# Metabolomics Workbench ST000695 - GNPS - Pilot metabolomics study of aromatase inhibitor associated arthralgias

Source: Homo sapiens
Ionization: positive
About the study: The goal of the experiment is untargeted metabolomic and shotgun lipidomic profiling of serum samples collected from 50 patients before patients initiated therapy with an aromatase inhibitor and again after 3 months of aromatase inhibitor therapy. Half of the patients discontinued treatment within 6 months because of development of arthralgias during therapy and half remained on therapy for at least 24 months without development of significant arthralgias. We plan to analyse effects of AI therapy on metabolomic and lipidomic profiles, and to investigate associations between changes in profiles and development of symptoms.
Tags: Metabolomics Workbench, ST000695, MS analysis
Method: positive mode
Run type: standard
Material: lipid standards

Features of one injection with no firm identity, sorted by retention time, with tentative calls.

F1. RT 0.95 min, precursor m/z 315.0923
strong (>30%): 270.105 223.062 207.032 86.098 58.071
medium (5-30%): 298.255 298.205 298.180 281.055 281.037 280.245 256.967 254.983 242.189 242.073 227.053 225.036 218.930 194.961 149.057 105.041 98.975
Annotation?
No confident match or formula.

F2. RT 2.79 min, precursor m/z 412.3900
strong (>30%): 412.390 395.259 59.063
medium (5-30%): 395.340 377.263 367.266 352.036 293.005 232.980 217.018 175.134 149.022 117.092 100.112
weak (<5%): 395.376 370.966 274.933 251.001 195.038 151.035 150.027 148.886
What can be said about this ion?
Low-mass fragments fit 117.092 C6H13O2+, 100.112 C6H14N+.

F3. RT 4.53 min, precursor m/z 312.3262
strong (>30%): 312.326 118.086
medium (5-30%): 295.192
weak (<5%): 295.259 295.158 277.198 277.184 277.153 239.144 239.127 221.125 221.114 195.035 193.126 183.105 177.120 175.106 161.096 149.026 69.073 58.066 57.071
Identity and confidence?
Best ion formula, uncertain: C20H42NO+. This spectrum alone may not be enough to confirm it.

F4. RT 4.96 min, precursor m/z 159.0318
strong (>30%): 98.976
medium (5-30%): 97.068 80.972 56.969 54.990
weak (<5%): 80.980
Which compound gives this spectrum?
Likely inorganic or metal-containing ion.

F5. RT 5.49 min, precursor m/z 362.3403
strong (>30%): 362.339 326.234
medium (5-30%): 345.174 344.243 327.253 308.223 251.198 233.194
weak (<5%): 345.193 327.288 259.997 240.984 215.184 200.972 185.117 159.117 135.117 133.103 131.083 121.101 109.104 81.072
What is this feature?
Low-mass fragments fit 159.117 C12H15+, 121.101 C9H13+.

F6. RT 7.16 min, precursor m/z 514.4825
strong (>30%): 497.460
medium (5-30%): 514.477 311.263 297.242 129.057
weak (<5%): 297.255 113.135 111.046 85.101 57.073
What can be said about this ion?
Formula candidates: C31H64NO4+ (score 0.39, explains 34%).

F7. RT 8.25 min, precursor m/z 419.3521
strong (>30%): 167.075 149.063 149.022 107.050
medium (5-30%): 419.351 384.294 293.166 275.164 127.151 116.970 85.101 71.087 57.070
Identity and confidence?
Best ion formula, uncertain: C27H47O3+. May be an in-source fragment.

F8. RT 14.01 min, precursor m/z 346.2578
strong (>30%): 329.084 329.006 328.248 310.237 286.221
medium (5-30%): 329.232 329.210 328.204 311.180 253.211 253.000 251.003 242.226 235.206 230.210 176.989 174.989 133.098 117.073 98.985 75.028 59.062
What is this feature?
Neutral losses: H2O to 328.248, 2 H2O to 310.237.

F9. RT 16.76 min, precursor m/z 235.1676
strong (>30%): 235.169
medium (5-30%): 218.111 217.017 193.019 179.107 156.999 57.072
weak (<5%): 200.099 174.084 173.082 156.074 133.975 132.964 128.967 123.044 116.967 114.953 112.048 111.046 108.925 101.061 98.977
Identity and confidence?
Neutral losses: C4H8 to 179.107. Low-mass fragments fit 101.061 C5H9O2+.
